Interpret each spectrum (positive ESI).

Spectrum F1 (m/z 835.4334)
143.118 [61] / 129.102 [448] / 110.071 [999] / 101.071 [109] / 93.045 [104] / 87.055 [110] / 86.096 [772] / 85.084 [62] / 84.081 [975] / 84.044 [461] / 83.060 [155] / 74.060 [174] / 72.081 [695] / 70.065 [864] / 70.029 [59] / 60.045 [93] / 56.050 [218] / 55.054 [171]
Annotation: Tentative composition C40H60N8NaO10+. This ion alone may not settle the call. (p = 0.58). Retention 4.1 min.
Assigned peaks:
55.054 C4H7+
56.050 C3H6N+
60.045 C2H6NO+
70.029 C3H4NO+
70.065 C4H8N+
72.081 C4H10N+
74.060 C3H8NO+
83.060 C4H7N2+
84.044 C4H6NO+
84.081 C5H10N+
86.096 C5H12N+
87.055 C3H7N2O+
93.045 C5H5N2+
101.071 C4H9N2O+
110.071 C5H8N3+
143.118 C7H15N2O+

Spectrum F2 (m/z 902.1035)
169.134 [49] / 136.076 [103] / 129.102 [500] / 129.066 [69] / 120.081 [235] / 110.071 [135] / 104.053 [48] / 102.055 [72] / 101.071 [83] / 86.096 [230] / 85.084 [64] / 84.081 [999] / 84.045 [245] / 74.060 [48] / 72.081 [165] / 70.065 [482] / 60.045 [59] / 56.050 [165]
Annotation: Fragments with one fitting formula: 136.076 C8H10NO+, 129.066 C5H9N2O2+, 110.071 C5H8N3+, 102.055 C4H8NO2+, 101.071 C4H9N2O+, 86.096 C5H12N+, 84.081 C5H10N+, 84.045 C4H6NO+, 72.081 C4H10N+, 70.065 C4H8N+, 60.045 C2H6NO+, 56.050 C3H6N+. Commonly read as 86.096 (leucine or isoleucine immonium), 84.081 (lysine or pipecolate immonium), 84.045 (glutamate or glutamine fragment), though other structures fit. Retention 4.4 min.

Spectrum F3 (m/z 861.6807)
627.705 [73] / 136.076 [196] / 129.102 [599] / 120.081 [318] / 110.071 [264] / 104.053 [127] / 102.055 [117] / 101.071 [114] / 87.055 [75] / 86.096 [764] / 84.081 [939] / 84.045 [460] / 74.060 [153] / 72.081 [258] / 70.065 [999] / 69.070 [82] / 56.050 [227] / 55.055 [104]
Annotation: Fragments with one fitting formula: 136.076 C8H10NO+, 110.071 C5H8N3+, 102.055 C4H8NO2+, 101.071 C4H9N2O+, 87.055 C3H7N2O+, 86.096 C5H12N+, 84.081 C5H10N+, 84.045 C4H6NO+, 74.060 C3H8NO+, 72.081 C4H10N+, 70.065 C4H8N+, 69.070 C5H9+, 56.050 C3H6N+, 55.055 C4H7+. Commonly read as 136.076 (tyrosine immonium), 110.071 (histidine immonium), 86.096 (leucine or isoleucine immonium), though other structures fit. Retention 4.8 min.

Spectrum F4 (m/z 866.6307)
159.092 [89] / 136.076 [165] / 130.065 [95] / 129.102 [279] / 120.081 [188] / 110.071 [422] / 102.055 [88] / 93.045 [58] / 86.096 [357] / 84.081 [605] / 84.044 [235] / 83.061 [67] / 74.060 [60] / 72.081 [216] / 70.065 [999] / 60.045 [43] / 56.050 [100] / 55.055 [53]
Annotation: Fragments with one fitting formula: 159.092 C10H11N2+, 136.076 C8H10NO+, 130.065 C9H8N+, 110.071 C5H8N3+, 102.055 C4H8NO2+, 93.045 C5H5N2+, 86.096 C5H12N+, 84.081 C5H10N+, 84.044 C4H6NO+, 83.061 C4H7N2+, 74.060 C3H8NO+, 72.081 C4H10N+, 70.065 C4H8N+, 56.050 C3H6N+, 55.055 C4H7+. Commonly read as 136.076 (tyrosine immonium), 110.071 (histidine immonium), 86.096 (leucine or isoleucine immonium), though other structures fit. Retention 4.8 min.

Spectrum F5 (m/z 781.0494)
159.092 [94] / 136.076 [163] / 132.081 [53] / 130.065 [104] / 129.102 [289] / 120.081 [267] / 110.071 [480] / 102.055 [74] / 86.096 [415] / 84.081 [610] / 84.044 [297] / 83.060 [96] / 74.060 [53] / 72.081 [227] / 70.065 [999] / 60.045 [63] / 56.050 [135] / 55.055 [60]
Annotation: Fragments with one fitting formula: 159.092 C10H11N2+, 136.076 C8H10NO+, 132.081 C9H10N+, 130.065 C9H8N+, 110.071 C5H8N3+, 102.055 C4H8NO2+, 86.096 C5H12N+, 84.081 C5H10N+, 84.044 C4H6NO+, 83.060 C4H7N2+, 74.060 C3H8NO+, 72.081 C4H10N+, 70.065 C4H8N+, 60.045 C2H6NO+, 56.050 C3H6N+, 55.055 C4H7+. Commonly read as 136.076 (tyrosine immonium), 110.071 (histidine immonium), 86.096 (leucine or isoleucine immonium), though other structures fit. Retention 4.9 min.

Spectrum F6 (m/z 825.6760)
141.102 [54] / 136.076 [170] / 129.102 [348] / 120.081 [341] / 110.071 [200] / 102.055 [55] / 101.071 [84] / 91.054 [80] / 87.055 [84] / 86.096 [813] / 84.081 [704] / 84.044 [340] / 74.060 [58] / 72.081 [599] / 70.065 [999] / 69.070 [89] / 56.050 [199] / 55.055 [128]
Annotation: Fragments with one fitting formula: 141.102 C7H13N2O+, 136.076 C8H10NO+, 110.071 C5H8N3+, 102.055 C4H8NO2+, 101.071 C4H9N2O+, 91.054 C7H7+, 87.055 C3H7N2O+, 86.096 C5H12N+, 84.081 C5H10N+, 84.044 C4H6NO+, 74.060 C3H8NO+, 72.081 C4H10N+, 70.065 C4H8N+, 69.070 C5H9+, 56.050 C3H6N+, 55.055 C4H7+. Commonly read as 136.076 (tyrosine immonium), 110.071 (histidine immonium), 86.096 (leucine or isoleucine immonium), though other structures fit. Retention 4.9 min.

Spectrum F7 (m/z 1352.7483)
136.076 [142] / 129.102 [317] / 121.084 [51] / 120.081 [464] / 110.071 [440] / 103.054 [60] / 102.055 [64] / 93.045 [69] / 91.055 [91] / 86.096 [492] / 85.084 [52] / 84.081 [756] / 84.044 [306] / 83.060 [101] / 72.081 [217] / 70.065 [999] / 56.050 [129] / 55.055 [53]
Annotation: Fragments with one fitting formula: 136.076 C8H10NO+, 110.071 C5H8N3+, 103.054 C8H7+, 102.055 C4H8NO2+, 93.045 C5H5N2+, 91.055 C7H7+, 86.096 C5H12N+, 84.081 C5H10N+, 84.044 C4H6NO+, 83.060 C4H7N2+, 72.081 C4H10N+, 70.065 C4H8N+, 56.050 C3H6N+, 55.055 C4H7+. Commonly read as 110.071 (histidine immonium), 86.096 (leucine or isoleucine immonium), 84.081 (lysine or pipecolate immonium), though other structures fit. Retention 4.9 min.

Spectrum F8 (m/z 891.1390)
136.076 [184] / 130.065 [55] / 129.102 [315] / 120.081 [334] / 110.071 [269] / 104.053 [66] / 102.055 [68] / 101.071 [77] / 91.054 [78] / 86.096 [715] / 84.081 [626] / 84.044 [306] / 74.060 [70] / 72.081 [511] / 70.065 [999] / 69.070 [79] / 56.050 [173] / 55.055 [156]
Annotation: Fragments with one fitting formula: 136.076 C8H10NO+, 130.065 C9H8N+, 110.071 C5H8N3+, 102.055 C4H8NO2+, 101.071 C4H9N2O+, 91.054 C7H7+, 86.096 C5H12N+, 84.081 C5H10N+, 84.044 C4H6NO+, 74.060 C3H8NO+, 72.081 C4H10N+, 70.065 C4H8N+, 69.070 C5H9+, 56.050 C3H6N+, 55.055 C4H7+. Commonly read as 136.076 (tyrosine immonium), 110.071 (histidine immonium), 86.096 (leucine or isoleucine immonium), though other structures fit. Retention 4.9 min.

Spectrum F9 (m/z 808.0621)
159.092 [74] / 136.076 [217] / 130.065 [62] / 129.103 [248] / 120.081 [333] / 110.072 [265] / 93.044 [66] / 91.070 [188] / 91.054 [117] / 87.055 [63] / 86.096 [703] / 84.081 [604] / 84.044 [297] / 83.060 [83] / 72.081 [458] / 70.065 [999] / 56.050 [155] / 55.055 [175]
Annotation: Fragments with one fitting formula: 159.092 C10H11N2+, 136.076 C8H10NO+, 130.065 C9H8N+, 110.072 C5H8N3+, 93.044 C5H5N2+, 91.054 C7H7+, 87.055 C3H7N2O+, 86.096 C5H12N+, 84.081 C5H10N+, 84.044 C4H6NO+, 83.060 C4H7N2+, 72.081 C4H10N+, 70.065 C4H8N+, 56.050 C3H6N+, 55.055 C4H7+. Commonly read as 136.076 (tyrosine immonium), 110.072 (histidine immonium), 86.096 (leucine or isoleucine immonium), though other structures fit. Retention 4.9 min.

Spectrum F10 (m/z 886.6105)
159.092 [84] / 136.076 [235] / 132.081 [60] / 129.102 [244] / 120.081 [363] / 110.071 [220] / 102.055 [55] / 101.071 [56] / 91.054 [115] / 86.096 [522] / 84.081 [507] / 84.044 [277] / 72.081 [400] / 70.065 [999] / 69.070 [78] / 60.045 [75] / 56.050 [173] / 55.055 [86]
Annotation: Fragments with one fitting formula: 159.092 C10H11N2+, 136.076 C8H10NO+, 132.081 C9H10N+, 110.071 C5H8N3+, 102.055 C4H8NO2+, 101.071 C4H9N2O+, 91.054 C7H7+, 86.096 C5H12N+, 84.081 C5H10N+, 84.044 C4H6NO+, 72.081 C4H10N+, 70.065 C4H8N+, 69.070 C5H9+, 60.045 C2H6NO+, 56.050 C3H6N+, 55.055 C4H7+. Commonly read as 136.076 (tyrosine immonium), 110.071 (histidine immonium), 86.096 (leucine or isoleucine immonium), though other structures fit. Retention 4.9 min.

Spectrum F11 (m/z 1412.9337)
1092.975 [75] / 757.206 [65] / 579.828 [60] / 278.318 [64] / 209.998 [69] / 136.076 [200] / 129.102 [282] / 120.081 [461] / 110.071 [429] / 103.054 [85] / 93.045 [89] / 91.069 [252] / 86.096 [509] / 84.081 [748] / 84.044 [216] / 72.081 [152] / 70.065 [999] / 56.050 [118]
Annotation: Fragments with one fitting formula: 136.076 C8H10NO+, 110.071 C5H8N3+, 103.054 C8H7+, 93.045 C5H5N2+, 86.096 C5H12N+, 84.081 C5H10N+, 84.044 C4H6NO+, 72.081 C4H10N+, 70.065 C4H8N+, 56.050 C3H6N+. Commonly read as 136.076 (tyrosine immonium), 110.071 (histidine immonium), 86.096 (leucine or isoleucine immonium), though other structures fit. Retention 4.9 min.

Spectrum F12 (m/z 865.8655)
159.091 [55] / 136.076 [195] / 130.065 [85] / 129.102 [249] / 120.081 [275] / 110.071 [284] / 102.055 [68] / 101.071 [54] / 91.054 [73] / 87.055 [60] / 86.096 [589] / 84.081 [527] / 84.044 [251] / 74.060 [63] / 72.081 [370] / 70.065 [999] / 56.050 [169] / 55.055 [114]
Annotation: Fragments with one fitting formula: 159.091 C10H11N2+, 136.076 C8H10NO+, 130.065 C9H8N+, 110.071 C5H8N3+, 102.055 C4H8NO2+, 101.071 C4H9N2O+, 91.054 C7H7+, 87.055 C3H7N2O+, 86.096 C5H12N+, 84.081 C5H10N+, 84.044 C4H6NO+, 74.060 C3H8NO+, 72.081 C4H10N+, 70.065 C4H8N+, 56.050 C3H6N+, 55.055 C4H7+. Commonly read as 136.076 (tyrosine immonium), 110.071 (histidine immonium), 86.096 (leucine or isoleucine immonium), though other structures fit. Retention 4.9 min.

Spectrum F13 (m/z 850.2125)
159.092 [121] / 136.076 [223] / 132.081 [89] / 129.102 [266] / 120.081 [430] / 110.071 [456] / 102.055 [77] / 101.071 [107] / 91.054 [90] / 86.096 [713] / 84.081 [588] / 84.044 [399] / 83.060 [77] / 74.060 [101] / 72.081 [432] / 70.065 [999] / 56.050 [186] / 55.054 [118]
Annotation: Fragments with one fitting formula: 159.092 C10H11N2+, 136.076 C8H10NO+, 132.081 C9H10N+, 110.071 C5H8N3+, 102.055 C4H8NO2+, 101.071 C4H9N2O+, 91.054 C7H7+, 86.096 C5H12N+, 84.081 C5H10N+, 84.044 C4H6NO+, 83.060 C4H7N2+, 74.060 C3H8NO+, 72.081 C4H10N+, 70.065 C4H8N+, 56.050 C3H6N+, 55.054 C4H7+. Commonly read as 136.076 (tyrosine immonium), 110.071 (histidine immonium), 86.096 (leucine or isoleucine immonium), though other structures fit. Retention 5.0 min.

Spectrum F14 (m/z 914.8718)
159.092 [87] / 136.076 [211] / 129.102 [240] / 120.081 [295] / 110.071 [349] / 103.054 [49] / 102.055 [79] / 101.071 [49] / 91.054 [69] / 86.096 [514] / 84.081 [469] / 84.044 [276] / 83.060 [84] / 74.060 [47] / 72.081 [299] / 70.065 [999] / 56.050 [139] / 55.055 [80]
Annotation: Fragments with one fitting formula: 159.092 C10H11N2+, 136.076 C8H10NO+, 110.071 C5H8N3+, 102.055 C4H8NO2+, 91.054 C7H7+, 86.096 C5H12N+, 84.081 C5H10N+, 84.044 C4H6NO+, 83.060 C4H7N2+, 72.081 C4H10N+, 70.065 C4H8N+, 56.050 C3H6N+, 55.055 C4H7+. Commonly read as 136.076 (tyrosine immonium), 110.071 (histidine immonium), 86.096 (leucine or isoleucine immonium), though other structures fit. Retention 5.0 min.

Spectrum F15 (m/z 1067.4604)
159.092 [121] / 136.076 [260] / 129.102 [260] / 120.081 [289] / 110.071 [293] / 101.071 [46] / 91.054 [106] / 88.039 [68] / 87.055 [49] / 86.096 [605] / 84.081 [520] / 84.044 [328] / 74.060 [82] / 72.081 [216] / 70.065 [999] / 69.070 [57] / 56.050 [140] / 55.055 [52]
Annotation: Fragments with one fitting formula: 159.092 C10H11N2+, 136.076 C8H10NO+, 110.071 C5H8N3+, 91.054 C7H7+, 88.039 C3H6NO2+, 86.096 C5H12N+, 84.081 C5H10N+, 84.044 C4H6NO+, 74.060 C3H8NO+, 72.081 C4H10N+, 70.065 C4H8N+, 69.070 C5H9+, 56.050 C3H6N+, 55.055 C4H7+. Commonly read as 136.076 (tyrosine immonium), 110.071 (histidine immonium), 86.096 (leucine or isoleucine immonium), though other structures fit. Retention 5.0 min.

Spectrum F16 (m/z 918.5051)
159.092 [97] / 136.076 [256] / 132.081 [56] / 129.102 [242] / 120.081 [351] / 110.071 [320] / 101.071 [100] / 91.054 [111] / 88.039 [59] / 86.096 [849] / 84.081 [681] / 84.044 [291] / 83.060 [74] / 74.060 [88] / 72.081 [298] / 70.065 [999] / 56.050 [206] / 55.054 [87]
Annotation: Fragments with one fitting formula: 159.092 C10H11N2+, 136.076 C8H10NO+, 132.081 C9H10N+, 110.071 C5H8N3+, 101.071 C4H9N2O+, 91.054 C7H7+, 88.039 C3H6NO2+, 86.096 C5H12N+, 84.081 C5H10N+, 84.044 C4H6NO+, 83.060 C4H7N2+, 74.060 C3H8NO+, 72.081 C4H10N+, 70.065 C4H8N+, 56.050 C3H6N+, 55.054 C4H7+. Commonly read as 136.076 (tyrosine immonium), 110.071 (histidine immonium), 86.096 (leucine or isoleucine immonium), though other structures fit. Retention 5.0 min.

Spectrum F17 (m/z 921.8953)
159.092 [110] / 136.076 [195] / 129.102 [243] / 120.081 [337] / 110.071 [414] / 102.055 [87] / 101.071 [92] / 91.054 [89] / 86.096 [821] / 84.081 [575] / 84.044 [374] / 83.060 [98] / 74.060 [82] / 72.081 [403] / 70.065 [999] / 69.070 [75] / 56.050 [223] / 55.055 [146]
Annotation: Fragments with one fitting formula: 159.092 C10H11N2+, 136.076 C8H10NO+, 110.071 C5H8N3+, 102.055 C4H8NO2+, 101.071 C4H9N2O+, 91.054 C7H7+, 86.096 C5H12N+, 84.081 C5H10N+, 84.044 C4H6NO+, 83.060 C4H7N2+, 74.060 C3H8NO+, 72.081 C4H10N+, 70.065 C4H8N+, 69.070 C5H9+, 56.050 C3H6N+, 55.055 C4H7+. Commonly read as 136.076 (tyrosine immonium), 110.071 (histidine immonium), 86.096 (leucine or isoleucine immonium), though other structures fit. Retention 5.1 min.

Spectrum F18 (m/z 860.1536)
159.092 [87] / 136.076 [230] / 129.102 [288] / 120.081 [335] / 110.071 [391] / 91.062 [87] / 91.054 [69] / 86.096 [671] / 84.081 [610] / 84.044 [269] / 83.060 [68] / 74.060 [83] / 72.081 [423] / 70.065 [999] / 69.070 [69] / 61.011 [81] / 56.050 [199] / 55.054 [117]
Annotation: Fragments with one fitting formula: 159.092 C10H11N2+, 136.076 C8H10NO+, 110.071 C5H8N3+, 91.054 C7H7+, 86.096 C5H12N+, 84.081 C5H10N+, 84.044 C4H6NO+, 83.060 C4H7N2+, 74.060 C3H8NO+, 72.081 C4H10N+, 70.065 C4H8N+, 69.070 C5H9+, 56.050 C3H6N+, 55.054 C4H7+. Commonly read as 136.076 (tyrosine immonium), 110.071 (histidine immonium), 86.096 (leucine or isoleucine immonium), though other structures fit. Retention 5.1 min.

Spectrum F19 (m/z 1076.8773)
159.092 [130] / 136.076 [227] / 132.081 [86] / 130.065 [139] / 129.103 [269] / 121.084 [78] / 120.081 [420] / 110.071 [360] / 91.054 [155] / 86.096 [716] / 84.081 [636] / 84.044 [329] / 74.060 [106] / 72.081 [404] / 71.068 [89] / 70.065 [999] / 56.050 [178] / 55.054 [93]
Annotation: Fragments with one fitting formula: 159.092 C10H11N2+, 136.076 C8H10NO+, 132.081 C9H10N+, 130.065 C9H8N+, 110.071 C5H8N3+, 91.054 C7H7+, 86.096 C5H12N+, 84.081 C5H10N+, 84.044 C4H6NO+, 74.060 C3H8NO+, 72.081 C4H10N+, 70.065 C4H8N+, 56.050 C3H6N+, 55.054 C4H7+. Commonly read as 136.076 (tyrosine immonium), 110.071 (histidine immonium), 91.054 (benzyl or tropylium), though other structures fit. Retention 5.1 min.

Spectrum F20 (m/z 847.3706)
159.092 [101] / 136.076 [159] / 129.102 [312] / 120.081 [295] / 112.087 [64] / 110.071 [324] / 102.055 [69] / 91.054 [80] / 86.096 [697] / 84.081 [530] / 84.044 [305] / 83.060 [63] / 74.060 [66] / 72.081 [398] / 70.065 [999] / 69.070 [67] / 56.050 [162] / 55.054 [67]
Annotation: Fragments with one fitting formula: 159.092 C10H11N2+, 136.076 C8H10NO+, 112.087 C5H10N3+, 110.071 C5H8N3+, 102.055 C4H8NO2+, 91.054 C7H7+, 86.096 C5H12N+, 84.081 C5H10N+, 84.044 C4H6NO+, 83.060 C4H7N2+, 74.060 C3H8NO+, 72.081 C4H10N+, 70.065 C4H8N+, 69.070 C5H9+, 56.050 C3H6N+, 55.054 C4H7+. Commonly read as 136.076 (tyrosine immonium), 110.071 (histidine immonium), 86.096 (leucine or isoleucine immonium), though other structures fit. Retention 5.1 min.

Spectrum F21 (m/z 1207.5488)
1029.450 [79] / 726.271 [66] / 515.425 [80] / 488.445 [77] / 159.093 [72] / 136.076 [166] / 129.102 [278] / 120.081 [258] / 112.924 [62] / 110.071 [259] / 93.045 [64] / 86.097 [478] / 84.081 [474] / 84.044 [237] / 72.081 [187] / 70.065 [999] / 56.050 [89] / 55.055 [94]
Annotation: Fragments with one fitting formula: 136.076 C8H10NO+, 110.071 C5H8N3+, 93.045 C5H5N2+, 86.097 C5H12N+, 84.081 C5H10N+, 84.044 C4H6NO+, 72.081 C4H10N+, 70.065 C4H8N+, 56.050 C3H6N+, 55.055 C4H7+. Commonly read as 136.076 (tyrosine immonium), 110.071 (histidine immonium), 86.097 (leucine or isoleucine immonium), though other structures fit. Retention 5.1 min.

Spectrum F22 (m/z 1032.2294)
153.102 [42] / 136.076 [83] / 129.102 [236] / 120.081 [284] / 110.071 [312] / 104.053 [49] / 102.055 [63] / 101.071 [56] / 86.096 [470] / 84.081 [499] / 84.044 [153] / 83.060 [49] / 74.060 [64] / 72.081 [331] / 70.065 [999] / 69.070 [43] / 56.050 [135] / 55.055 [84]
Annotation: Fragments with one fitting formula: 136.076 C8H10NO+, 110.071 C5H8N3+, 102.055 C4H8NO2+, 101.071 C4H9N2O+, 86.096 C5H12N+, 84.081 C5H10N+, 84.044 C4H6NO+, 74.060 C3H8NO+, 72.081 C4H10N+, 70.065 C4H8N+, 56.050 C3H6N+, 55.055 C4H7+. Commonly read as 110.071 (histidine immonium), 86.096 (leucine or isoleucine immonium), 84.081 (lysine or pipecolate immonium), though other structures fit. Retention 5.1 min.

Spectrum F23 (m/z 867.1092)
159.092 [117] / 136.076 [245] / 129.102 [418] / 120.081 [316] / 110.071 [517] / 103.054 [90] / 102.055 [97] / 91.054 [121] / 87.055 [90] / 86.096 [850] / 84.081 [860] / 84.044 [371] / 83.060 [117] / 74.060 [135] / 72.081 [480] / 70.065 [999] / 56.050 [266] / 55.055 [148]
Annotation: Fragments with one fitting formula: 159.092 C10H11N2+, 136.076 C8H10NO+, 110.071 C5H8N3+, 103.054 C8H7+, 102.055 C4H8NO2+, 91.054 C7H7+, 87.055 C3H7N2O+, 86.096 C5H12N+, 84.081 C5H10N+, 84.044 C4H6NO+, 83.060 C4H7N2+, 74.060 C3H8NO+, 72.081 C4H10N+, 70.065 C4H8N+, 56.050 C3H6N+, 55.055 C4H7+. Commonly read as 136.076 (tyrosine immonium), 110.071 (histidine immonium), 86.096 (leucine or isoleucine immonium), though other structures fit. Retention 5.2 min.

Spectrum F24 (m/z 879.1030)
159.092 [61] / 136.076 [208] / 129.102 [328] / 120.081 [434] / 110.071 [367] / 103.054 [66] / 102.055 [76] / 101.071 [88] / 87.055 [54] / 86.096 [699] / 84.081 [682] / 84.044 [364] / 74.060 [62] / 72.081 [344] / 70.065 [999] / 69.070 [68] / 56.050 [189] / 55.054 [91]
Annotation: Fragments with one fitting formula: 159.092 C10H11N2+, 136.076 C8H10NO+, 110.071 C5H8N3+, 103.054 C8H7+, 102.055 C4H8NO2+, 101.071 C4H9N2O+, 87.055 C3H7N2O+, 86.096 C5H12N+, 84.081 C5H10N+, 84.044 C4H6NO+, 74.060 C3H8NO+, 72.081 C4H10N+, 70.065 C4H8N+, 69.070 C5H9+, 56.050 C3H6N+, 55.054 C4H7+. Commonly read as 136.076 (tyrosine immonium), 110.071 (histidine immonium), 86.096 (leucine or isoleucine immonium), though other structures fit. Retention 5.2 min.

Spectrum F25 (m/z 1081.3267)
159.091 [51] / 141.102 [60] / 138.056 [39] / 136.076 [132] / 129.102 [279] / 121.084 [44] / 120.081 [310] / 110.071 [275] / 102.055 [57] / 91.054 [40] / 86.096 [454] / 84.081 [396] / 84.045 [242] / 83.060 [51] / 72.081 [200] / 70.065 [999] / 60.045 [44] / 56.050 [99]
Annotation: Fragments with one fitting formula: 141.102 C7H13N2O+, 136.076 C8H10NO+, 110.071 C5H8N3+, 102.055 C4H8NO2+, 86.096 C5H12N+, 84.081 C5H10N+, 84.045 C4H6NO+, 83.060 C4H7N2+, 72.081 C4H10N+, 70.065 C4H8N+, 56.050 C3H6N+. Commonly read as 110.071 (histidine immonium), 86.096 (leucine or isoleucine immonium), 84.081 (lysine or pipecolate immonium), though other structures fit. Retention 5.2 min.

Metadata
Organism: Mus musculus
MS platform: Q Exactive
Extract: 70% methanol
Material: liver
Project: BAAT knockout mouse metabolome
